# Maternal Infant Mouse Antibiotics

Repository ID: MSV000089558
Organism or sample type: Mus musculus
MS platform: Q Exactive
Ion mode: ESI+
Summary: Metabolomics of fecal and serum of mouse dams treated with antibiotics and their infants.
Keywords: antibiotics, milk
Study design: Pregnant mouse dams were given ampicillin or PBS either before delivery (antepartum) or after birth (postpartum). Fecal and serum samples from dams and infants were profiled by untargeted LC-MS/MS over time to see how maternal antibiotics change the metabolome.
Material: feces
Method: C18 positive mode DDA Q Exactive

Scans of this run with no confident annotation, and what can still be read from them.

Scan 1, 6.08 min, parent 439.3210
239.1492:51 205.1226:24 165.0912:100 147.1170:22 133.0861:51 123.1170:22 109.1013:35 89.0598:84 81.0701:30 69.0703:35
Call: Tentative composition C29H43O3+. Class: Prenol lipids.
Peak formulas, by exact mass: 205.1226: C13H17O2+ | 165.0912: C10H13O2+ | 147.1170: C11H15+ | 123.1170: C9H15+ | 109.1013: C8H13+ | 81.0701: C6H9+ | 69.0703: C5H9+

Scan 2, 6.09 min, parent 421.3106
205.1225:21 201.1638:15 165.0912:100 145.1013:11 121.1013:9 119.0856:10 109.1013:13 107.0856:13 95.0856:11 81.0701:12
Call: Tentative composition C29H41O2+.
Chance of each structure: CC(C)=CCCC(C)=CC=CC(C)=CC=CC1(C)CCc2c(C)c(O)c(C)c(C)c2O1 as [M+H]+ 0.19 | COc1cc(C)c(OC)c(CC=C(C)CC(O)C=C(C)CCC=C(C)C(O)CC=C(C)C)c1 as [M+H-2H2O]+ (in silico) 0.05 | CC(=CCCC(C)=CCCC1(C)CCc2c(C)c(O)c(C)c(C)c2O1)CCC=C(CO)CO as [M+H-2H2O]+ 0.03 | something else 0.73
Peak formulas, by exact mass: 205.1225: C13H17O2+ | 201.1638: C15H21+ | 165.0912: C10H13O2+ | 145.1013: C11H13+ | 119.0856: C9H11+ | 109.1013: C8H13+ | 107.0856: C8H11+ | 95.0856: C7H11+ | 81.0701: C6H9+

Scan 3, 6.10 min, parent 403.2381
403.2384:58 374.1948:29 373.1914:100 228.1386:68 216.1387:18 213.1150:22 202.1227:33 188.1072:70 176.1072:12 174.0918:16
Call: Formula candidates: C26H31N2O2+ 0.79. Top candidate: [M+H]+ of C26H30N2O2. Assuming C26H31N2O2+: main product ions: 373.1914 C24H25N2O2+, 228.1386 C15H18NO+, 216.1387 C14H18NO+, 202.1227 C13H16NO+, 188.1072 C12H14NO+, 176.1072 C11H14NO+, 174.0918 C11H12NO+.

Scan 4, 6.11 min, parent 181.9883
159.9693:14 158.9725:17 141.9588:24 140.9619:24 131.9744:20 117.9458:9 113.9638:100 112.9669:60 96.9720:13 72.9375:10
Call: Likely inorganic or metal-containing ion.

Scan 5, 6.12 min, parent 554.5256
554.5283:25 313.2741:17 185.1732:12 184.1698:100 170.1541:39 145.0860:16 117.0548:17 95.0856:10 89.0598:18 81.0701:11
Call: By mass alone: 170.1541 C10H20NO+, 145.0860 C7H13O3+, 117.0548 C5H9O3+, 95.0856 C7H11+, 89.0598 C4H9O2+, 81.0701 C6H9+. Possible markers: 89.0598 (polyethylene glycol unit). Formula candidates: C33H68N3O3+ 0.18.

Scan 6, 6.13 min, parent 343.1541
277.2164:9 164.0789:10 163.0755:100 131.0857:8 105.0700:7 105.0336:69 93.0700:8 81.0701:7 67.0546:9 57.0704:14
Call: Likely Di(propylene glycol) dibenzoate, CC(COCC(C)OC(=O)c1ccccc1)OC(=O)c1ccccc1 or a close isomer (C20H22O5, [M+H]+). This scan alone may not settle the call.
Chance of each structure for C20H22O5 [M+H]+: Di(propylene glycol) dibenzoate, CC(COCC(C)OC(=O)c1ccccc1)OC(=O)c1ccccc1 0.29 | 1-(1-benzoyloxypropoxy)propyl benzoate, CCC(OC(=O)c1ccccc1)OC(CC)OC(=O)c1ccccc1 0.16 | 2-(2-benzoyloxypropoxy)propyl benzoate, CC(COC(=O)c1ccccc1)OCC(C)OC(=O)c1ccccc1 0.08 | 2-(1-benzoyloxypropan-2-yloxy)propyl benzoate, CC(COC(=O)c1ccccc1)OC(C)COC(=O)c1ccccc1 0.06 | 3-(3-benzoyloxypropoxy)propyl benzoate, O=C(OCCCOCCCOC(=O)c1ccccc1)c1ccccc1 0.06 | something else 0.35
Peak formulas, by exact mass: 163.0755: C10H11O2+ | 131.0857: C10H11+ | 105.0700: C8H9+ | 105.0336: C7H5O+ | 93.0700: C7H9+ | 81.0701: C6H9+ | 67.0546: C5H7+ | 57.0704: C4H9+

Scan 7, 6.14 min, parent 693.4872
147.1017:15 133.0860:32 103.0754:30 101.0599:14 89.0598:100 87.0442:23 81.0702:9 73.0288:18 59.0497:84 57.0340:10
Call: By mass alone: 147.1017 C7H15O3+, 133.0860 C6H13O3+, 103.0754 C5H11O2+, 101.0599 C5H9O2+, 89.0598 C4H9O2+, 87.0442 C4H7O2+, 81.0702 C6H9+, 73.0288 C3H5O2+, 59.0497 C3H7O+, 57.0340 C3H5O+. Possible markers: 133.0860 (polyethylene glycol unit), 89.0598 (polyethylene glycol unit).

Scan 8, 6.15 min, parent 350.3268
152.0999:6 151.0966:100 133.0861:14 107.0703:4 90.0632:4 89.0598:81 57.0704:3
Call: [M+NH4]+ of C19H40O4; a weak lead is 2-[2-(2-tridecoxyethoxy)ethoxy]ethanol, CCCCCCCCCCCCCOCCOCCOCCO or something close to it. Class: Organooxygen compounds.
Chance of each structure for C19H40O4 [M+NH4]+: 2-[2-(2-tridecoxyethoxy)ethoxy]ethanol, CCCCCCCCCCCCCOCCOCCOCCO 0.50 | 2-[2-(2-tridecan-2-yloxyethoxy)ethoxy]ethanol, CCCCCCCCCCCC(C)OCCOCCOCCO 0.09 | something else 0.41
Peak formulas, by exact mass: 151.0966: C6H15O4+ | 107.0703: C4H11O3+

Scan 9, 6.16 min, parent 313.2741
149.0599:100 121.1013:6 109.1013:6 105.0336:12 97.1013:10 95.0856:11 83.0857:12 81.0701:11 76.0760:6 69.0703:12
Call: The ion is C19H37O3+. May be an in-source fragment.

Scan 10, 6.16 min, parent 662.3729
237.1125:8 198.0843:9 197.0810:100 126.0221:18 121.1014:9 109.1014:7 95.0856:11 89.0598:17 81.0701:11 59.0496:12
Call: Tentative composition C36H56NO8S+.
Chance of each structure for C36H55NO8S [M+H]+: COc1c(O)c(C)c(CC=C(C)CCC=C(C)CCC=C(C)CCC=C(C)CCC=C(C)C(=O)NCCS(=O)(=O)O)c(O)c1OC (in silico) 0.11 | something else 0.89
Peak formulas, by exact mass: 237.1125: C13H17O4+ | 197.0810: C10H13O4+ | 126.0221: C2H8NO3S+ | 109.1014: C8H13+ | 95.0856: C7H11+ | 81.0701: C6H9+ | 59.0496: C3H7O+

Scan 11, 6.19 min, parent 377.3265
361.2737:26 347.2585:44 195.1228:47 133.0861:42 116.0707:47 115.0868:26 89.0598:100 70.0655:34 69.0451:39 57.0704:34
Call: By mass alone: 133.0861 C6H13O3+, 116.0707 C5H10NO2+, 115.0868 C5H11N2O+, 89.0598 C4H9O2+, 70.0655 C4H8N+, 69.0451 C3H5N2+, 57.0704 C4H9+. Possible markers: 133.0861 (polyethylene glycol unit), 89.0598 (polyethylene glycol unit), 70.0655 (proline immonium).

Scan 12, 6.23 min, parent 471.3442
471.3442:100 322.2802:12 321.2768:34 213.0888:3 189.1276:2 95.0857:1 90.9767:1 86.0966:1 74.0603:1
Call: Tentative composition C28H48NaO4+. This scan alone may not settle the call.
Peak formulas, by exact mass: 471.3442: precursor | 321.2768: C19H38NaO2+ | 213.0888: C12H14NaO2+ | 189.1276: C13H17O+

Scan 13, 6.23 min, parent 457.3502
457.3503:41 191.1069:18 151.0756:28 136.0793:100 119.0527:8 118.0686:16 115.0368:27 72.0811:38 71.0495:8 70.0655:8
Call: By mass alone: 151.0756 C9H11O2+, 72.0811 C4H10N+, 71.0495 C4H7O+, 70.0655 C4H8N+.

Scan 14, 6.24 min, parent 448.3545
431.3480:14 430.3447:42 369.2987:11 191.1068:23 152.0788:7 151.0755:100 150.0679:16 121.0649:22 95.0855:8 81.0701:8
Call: Mass differences fit H2O to 430.3447. Formula candidates: C26H46N3O3+ 0.76. Top candidate: [M+H]+ of C26H45N3O3. Assuming C26H46N3O3+: fragments: 430.3447 C26H44N3O2+, 191.1068 C12H15O2+, 151.0755 C9H11O2+, 121.0649 C8H9O+, 95.0855 C7H11+, 81.0701 C6H9+.

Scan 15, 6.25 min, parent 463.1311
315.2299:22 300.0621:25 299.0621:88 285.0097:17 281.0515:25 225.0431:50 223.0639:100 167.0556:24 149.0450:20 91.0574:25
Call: By mass alone: 149.0450 C5H9O5+.

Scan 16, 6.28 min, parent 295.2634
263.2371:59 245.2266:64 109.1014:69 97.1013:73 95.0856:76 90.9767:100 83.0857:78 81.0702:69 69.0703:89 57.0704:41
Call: The ion is C19H35O2+. Class: Fatty Acyls.
Peak formulas, by exact mass: 263.2371: C18H31O+ (loss of CH4O) | 245.2266: C18H29+ (loss of CH6O2) | 109.1014: C8H13+ | 97.1013: C7H13+ | 95.0856: C7H11+ | 83.0857: C6H11+ | 81.0702: C6H9+ | 69.0703: C5H9+ | 57.0704: C4H9+

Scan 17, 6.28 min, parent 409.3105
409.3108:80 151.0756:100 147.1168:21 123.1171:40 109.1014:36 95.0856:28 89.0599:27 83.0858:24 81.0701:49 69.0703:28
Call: By mass alone: 151.0756 C9H11O2+, 147.1168 C11H15+, 123.1171 C9H15+, 109.1014 C8H13+, 95.0856 C7H11+, 89.0599 C4H9O2+, 83.0858 C6H11+, 81.0701 C6H9+, 69.0703 C5H9+. Possible markers: 89.0599 (polyethylene glycol unit).

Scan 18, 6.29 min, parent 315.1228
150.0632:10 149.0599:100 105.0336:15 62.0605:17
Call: [M+H]+ of C18H18O5, probably Diethylene glycol dibenzoate, O=C(OCCOCCOC(=O)c1ccccc1)c1ccccc1.
Chance of each structure for C18H18O5 [M+H]+: Diethylene glycol dibenzoate, O=C(OCCOCCOC(=O)c1ccccc1)c1ccccc1 0.84 | something else 0.16
Peak formulas, by exact mass: 149.0599: C9H9O2+ (*CCOC(=O)c1ccccc1) | 105.0336: C7H5O+ benzoyl

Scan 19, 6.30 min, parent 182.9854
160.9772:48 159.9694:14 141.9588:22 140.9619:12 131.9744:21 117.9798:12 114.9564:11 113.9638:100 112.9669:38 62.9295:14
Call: Likely inorganic or metal-containing ion.

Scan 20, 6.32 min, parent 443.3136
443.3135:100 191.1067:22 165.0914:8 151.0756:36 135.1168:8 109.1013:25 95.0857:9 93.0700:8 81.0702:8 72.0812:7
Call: By mass alone: 165.0914 C10H13O2+, 151.0756 C9H11O2+, 135.1168 C10H15+, 109.1013 C8H13+, 95.0857 C7H11+, 93.0700 C7H9+, 81.0702 C6H9+, 72.0812 C4H10N+.

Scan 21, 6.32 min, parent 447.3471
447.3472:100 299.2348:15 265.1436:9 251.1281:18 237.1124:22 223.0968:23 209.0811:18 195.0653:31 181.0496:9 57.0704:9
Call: The ion is C28H47O4+. This scan alone may not settle the call.
Peak formulas, by exact mass: 447.3472: precursor | 265.1436: C15H21O4+ | 251.1281: C14H19O4+ | 237.1124: C13H17O4+ | 223.0968: C12H15O4+ | 209.0811: C11H13O4+ | 195.0653: C10H11O4+ | 181.0496: C9H9O4+ | 57.0704: C4H9+

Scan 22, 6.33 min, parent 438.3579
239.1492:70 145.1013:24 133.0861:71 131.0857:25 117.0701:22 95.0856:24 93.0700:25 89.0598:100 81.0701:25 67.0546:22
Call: C26H48NO4+; most likely C26H44O4 as [M+NH4]+. No structure assigned. This scan alone may not settle the call.
Peak formulas, by exact mass: 145.1013: C11H13+ | 131.0857: C10H11+ | 117.0701: C9H9+ | 95.0856: C7H11+ | 93.0700: C7H9+ | 81.0701: C6H9+ | 67.0546: C5H7+

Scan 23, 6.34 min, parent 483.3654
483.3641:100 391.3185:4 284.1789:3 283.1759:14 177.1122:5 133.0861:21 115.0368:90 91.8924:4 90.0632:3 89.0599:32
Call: C26H52NaO6+; most likely C26H52O6 as [M+Na]+. No structure assigned.
Peak formulas, by exact mass: 483.3641: precursor | 391.3185: C23H44NaO3+ (loss of C3H8O3) | 115.0368: C3H8NaO3+

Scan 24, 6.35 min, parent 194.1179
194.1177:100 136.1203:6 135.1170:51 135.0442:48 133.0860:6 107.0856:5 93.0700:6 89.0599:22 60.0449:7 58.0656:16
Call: Tentative composition C11H16NO2+.
Chance of each structure: (3-carboxyphenyl)methyl-trimethylazanium, C[N+](C)(C)Cc1cccc(C(=O)O)c1 as [M]+ 0.30 | (4-carboxyphenyl)methyl-trimethylazanium, C[N+](C)(C)Cc1ccc(C(=O)O)cc1 as [M]+ 0.17 | 1,3-Benzodioxolylbutanamine, CCC(N)Cc1ccc2c(c1)OCO2 as [M+H]+ 0.07 | something else 0.46
Peak formulas, by exact mass: 194.1177: precursor | 135.1170: C10H15+ (loss of CHNO2) | 135.0442: C8H7O2+ (loss of C3H9N) | 107.0856: C8H11+ (loss of C3H5NO2) | 93.0700: C7H9+ | 60.0449: C2H6NO+ | 58.0656: C3H8N+

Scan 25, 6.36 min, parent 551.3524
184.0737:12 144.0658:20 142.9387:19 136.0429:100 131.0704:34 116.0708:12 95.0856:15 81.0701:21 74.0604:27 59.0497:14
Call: By mass alone: 144.0658 C6H10NO3+, 131.0704 C6H11O3+, 116.0708 C5H10NO2+, 95.0856 C7H11+, 81.0701 C6H9+, 74.0604 C3H8NO+, 59.0497 C3H7O+. Formula candidates: C30H51N2O5S+ 0.24.

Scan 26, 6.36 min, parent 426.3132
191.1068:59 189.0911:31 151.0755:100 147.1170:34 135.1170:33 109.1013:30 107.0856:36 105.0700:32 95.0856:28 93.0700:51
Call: By mass alone: 151.0755 C9H11O2+, 147.1170 C11H15+, 135.1170 C10H15+, 109.1013 C8H13+, 107.0856 C8H11+, 105.0700 C8H9+, 95.0856 C7H11+, 93.0700 C7H9+. Formula candidates: C24H45NO3P+ 0.17.

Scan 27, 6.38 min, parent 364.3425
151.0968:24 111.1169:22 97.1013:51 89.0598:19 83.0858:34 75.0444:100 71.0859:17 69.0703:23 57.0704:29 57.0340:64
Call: [M+NH4]+ of C20H42O4; a weak lead is 1-O-(2R-methoxy-hexadecyl)-glycerol, CCCCCCCCCCCCCCC(COCC(O)CO)OC or something close to it.
Chance of each structure for C20H42O4 [M+NH4]+: 1-O-(2R-methoxy-hexadecyl)-glycerol, CCCCCCCCCCCCCCC(COCC(O)CO)OC 0.51 | 3-(1-methoxyhexadecoxy)propane-1,2-diol, CCCCCCCCCCCCCCCC(OC)OCC(O)CO 0.06 | something else 0.43
Peak formulas, by exact mass: 151.0968: C6H15O4+ | 111.1169: C8H15+ | 97.1013: C7H13+ | 83.0858: C6H11+ | 75.0444: C3H7O2+ | 71.0859: C5H11+ | 69.0703: C5H9+ | 57.0704: C4H9+ | 57.0340: C3H5O+

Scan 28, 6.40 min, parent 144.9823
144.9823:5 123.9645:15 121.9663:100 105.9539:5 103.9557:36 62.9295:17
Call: Likely inorganic or metal-containing ion.

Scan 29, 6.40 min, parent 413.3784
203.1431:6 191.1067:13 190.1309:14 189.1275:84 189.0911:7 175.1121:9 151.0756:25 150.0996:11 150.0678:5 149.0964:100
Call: [M+H-H2O]+ of C29H50O2; a weak lead is alpha-Tocopherol, Cc1c(C)c2c(c(C)c1O)CCC(C)(CCCC(C)CCCC(C)CCCC(C)C)O2 or something close to it. Class: Prenol lipids.
Chance of each structure: alpha-Tocopherol, Cc1c(C)c2c(c(C)c1O)CCC(C)(CCCC(C)CCCC(C)CCCC(C)C)O2 as [M+H-H2O]+ 0.59 | 2,5,7,8-tetramethyl-2-(4,8,12-trimethyltridecyl)chromene, Cc1cc(C)c2c(c1C)OC(C)(CCCC(C)CCCC(C)CCCC(C)C)C=C2 as [M+H]+ (in silico) 0.04 | 2-hexadecyl-2,5,7,8-tetramethyl-3,4-dihydrochromen-6-ol, CCCCCCCCCCCCCCCCC1(C)CCc2c(C)c(O)c(C)c(C)c2O1 as [M+H-H2O]+ 0.03 | Cc1cc(C)c2c(c1C)OC(C)(CCCC(C)CCCC(C)CCCC(C)C)C(O)C2 as [M+H-H2O]+ 0.03 | Cc1c(C)c2c(c(C)c1O)CC(C)(CCCC(C)CCCC(C)CCCC(C)C)OC2 as [M+H-H2O]+ 0.03 | something else 0.28
Peak formulas, by exact mass: 203.1431: C14H19O+ | 189.1275: C13H17O+ | 175.1121: C12H15O+ | 149.0964: C10H13O+

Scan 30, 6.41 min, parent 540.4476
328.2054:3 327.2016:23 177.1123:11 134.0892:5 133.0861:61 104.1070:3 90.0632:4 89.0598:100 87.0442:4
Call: [M+NH4]+ of C28H58O8; a weak lead is CCCCCCCCCCCCCCOCCOCCOCCOCCOCCOCCOCCO or something close to it. Class: Organooxygen compounds.
Chance of each structure for C28H58O8 [M+NH4]+: CCCCCCCCCCCCCCOCCOCCOCCOCCOCCOCCOCCO 0.59 | something else 0.41
Peak formulas, by exact mass: 327.2016: C14H31O8+

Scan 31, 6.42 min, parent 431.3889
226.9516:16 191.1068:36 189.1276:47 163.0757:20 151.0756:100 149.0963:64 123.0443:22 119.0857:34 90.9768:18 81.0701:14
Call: [M+H]+ of C29H50O2; a weak lead is alpha-Tocopherol, Cc1c(C)c2c(c(C)c1O)CCC(C)(CCCC(C)CCCC(C)CCCC(C)C)O2 or something close to it.
Chance of each structure for C29H50O2 [M+H]+: alpha-Tocopherol, Cc1c(C)c2c(c(C)c1O)CCC(C)(CCCC(C)CCCC(C)CCCC(C)C)O2 0.25 | Cc1c(C)c2c(c(C)c1O)C(C)C(C)(CCCC(C)CCCC(C)CCCC(C)C)O2 (in silico) 0.04 | C=C(c1c(C)c(O)c(C)c(C)c1O)C(C)CCCC(C)CCCC(C)CCCC(C)C 0.04 | something else 0.67
Peak formulas, by exact mass: 191.1068: C12H15O2+ | 189.1276: C13H17O+ | 163.0757: C10H11O2+ | 151.0756: C9H11O2+ | 149.0963: C10H13O+ | 123.0443: C7H7O2+ | 119.0857: C9H11+ | 81.0701: C6H9+

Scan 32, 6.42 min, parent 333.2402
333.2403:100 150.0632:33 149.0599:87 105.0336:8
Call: The ion is C19H34NaO3+. This ion alone may not settle the call.

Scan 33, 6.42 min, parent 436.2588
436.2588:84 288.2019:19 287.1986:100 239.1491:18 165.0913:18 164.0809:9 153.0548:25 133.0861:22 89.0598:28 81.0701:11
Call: By mass alone: 165.0913 C10H13O2+, 153.0548 C8H9O3+, 133.0861 C6H13O3+, 89.0598 C4H9O2+, 81.0701 C6H9+. Possible markers: 133.0861 (polyethylene glycol unit), 89.0598 (polyethylene glycol unit).

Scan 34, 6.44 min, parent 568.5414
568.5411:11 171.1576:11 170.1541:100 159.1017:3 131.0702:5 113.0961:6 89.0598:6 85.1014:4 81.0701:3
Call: By mass alone: 170.1541 C10H20NO+, 131.0702 C6H11O3+, 113.0961 C7H13O+, 89.0598 C4H9O2+. Formula candidates: C34H70N3O3+ 0.16.
